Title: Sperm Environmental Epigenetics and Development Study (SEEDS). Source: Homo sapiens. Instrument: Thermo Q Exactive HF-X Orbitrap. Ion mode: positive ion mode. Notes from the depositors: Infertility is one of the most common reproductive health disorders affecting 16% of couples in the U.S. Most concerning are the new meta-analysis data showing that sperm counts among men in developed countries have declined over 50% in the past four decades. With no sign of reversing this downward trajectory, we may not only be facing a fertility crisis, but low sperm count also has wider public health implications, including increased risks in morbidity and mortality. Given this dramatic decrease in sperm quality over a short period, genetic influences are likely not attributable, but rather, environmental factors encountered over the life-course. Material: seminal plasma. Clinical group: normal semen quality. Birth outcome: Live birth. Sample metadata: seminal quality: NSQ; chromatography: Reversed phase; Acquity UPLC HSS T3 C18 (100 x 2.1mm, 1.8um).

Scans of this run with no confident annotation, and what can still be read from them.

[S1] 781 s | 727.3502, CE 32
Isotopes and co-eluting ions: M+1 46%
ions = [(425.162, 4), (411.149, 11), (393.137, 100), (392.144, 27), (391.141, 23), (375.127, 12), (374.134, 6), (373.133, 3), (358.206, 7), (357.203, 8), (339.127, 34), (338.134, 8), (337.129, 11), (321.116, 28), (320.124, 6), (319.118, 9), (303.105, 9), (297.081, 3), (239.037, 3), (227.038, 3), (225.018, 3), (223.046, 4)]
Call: No confident match or formula.

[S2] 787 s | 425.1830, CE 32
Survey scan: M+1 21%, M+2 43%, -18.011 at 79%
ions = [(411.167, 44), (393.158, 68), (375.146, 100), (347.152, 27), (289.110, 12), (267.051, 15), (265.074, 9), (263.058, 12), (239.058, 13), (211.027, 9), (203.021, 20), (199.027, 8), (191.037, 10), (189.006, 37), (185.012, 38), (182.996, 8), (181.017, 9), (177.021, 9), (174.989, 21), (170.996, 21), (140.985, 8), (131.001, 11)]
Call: Losses from the precursor: CH4O to 393.158.

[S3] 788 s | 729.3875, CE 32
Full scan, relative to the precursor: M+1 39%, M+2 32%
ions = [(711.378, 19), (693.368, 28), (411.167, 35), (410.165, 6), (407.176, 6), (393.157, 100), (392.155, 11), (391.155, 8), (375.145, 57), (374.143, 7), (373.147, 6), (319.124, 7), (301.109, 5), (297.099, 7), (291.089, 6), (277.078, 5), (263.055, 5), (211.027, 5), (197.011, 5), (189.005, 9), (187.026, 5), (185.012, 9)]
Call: Formula candidates: C40H58ClN2O8+ (96% of fragment height). Losses from the precursor: H2O to 711.378, 2 H2O to 693.368.

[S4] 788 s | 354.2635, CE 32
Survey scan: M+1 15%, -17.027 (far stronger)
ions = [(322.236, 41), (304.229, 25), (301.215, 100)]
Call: Composition C20H36NO4+; not identified further. Another ion of the same compound would help confirm this.

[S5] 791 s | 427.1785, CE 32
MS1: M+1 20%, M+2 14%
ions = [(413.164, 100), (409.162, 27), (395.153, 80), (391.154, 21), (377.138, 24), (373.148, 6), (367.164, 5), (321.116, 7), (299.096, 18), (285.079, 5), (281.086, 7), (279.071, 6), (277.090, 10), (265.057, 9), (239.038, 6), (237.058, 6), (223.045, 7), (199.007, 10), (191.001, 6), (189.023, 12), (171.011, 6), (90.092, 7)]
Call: Losses from the precursor: CH4O to 395.153. Fragments with one fitting formula: 90.092 C4H12NO+.

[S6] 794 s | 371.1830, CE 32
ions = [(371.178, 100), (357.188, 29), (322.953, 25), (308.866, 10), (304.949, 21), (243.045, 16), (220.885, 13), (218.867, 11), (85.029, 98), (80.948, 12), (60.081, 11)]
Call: Fragments with one fitting formula: 85.029 C4H5O2+, 60.081 C3H10N+. Often a marker: 85.029 (the acylcarnitine marker); isomers are possible. The spectrum may be mixed.

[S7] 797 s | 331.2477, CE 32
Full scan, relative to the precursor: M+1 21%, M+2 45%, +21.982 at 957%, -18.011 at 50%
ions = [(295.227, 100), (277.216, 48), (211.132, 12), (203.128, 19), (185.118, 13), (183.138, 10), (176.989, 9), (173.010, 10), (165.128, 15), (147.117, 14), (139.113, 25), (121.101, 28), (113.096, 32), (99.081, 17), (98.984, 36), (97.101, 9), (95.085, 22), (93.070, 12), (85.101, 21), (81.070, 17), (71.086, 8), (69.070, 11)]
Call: Fragment formulas: 295.227 C18H31O3+, 277.216 C18H29O2+, 121.101 C9H13+, 113.096 C7H13O+. Likely formula C18H34O5 ([M+H]+, ion C18H35O5+).

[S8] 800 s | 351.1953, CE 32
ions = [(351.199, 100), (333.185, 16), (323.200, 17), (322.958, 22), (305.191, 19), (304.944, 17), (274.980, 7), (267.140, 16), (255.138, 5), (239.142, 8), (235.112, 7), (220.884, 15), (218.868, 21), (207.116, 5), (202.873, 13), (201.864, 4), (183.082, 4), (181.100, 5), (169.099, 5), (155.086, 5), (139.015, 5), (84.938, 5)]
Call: Losses from the precursor: H2O to 333.185, CO to 323.200, CH2O2 to 305.191. Fragments with one fitting formula: 155.086 C12H11+. The spectrum may be mixed.
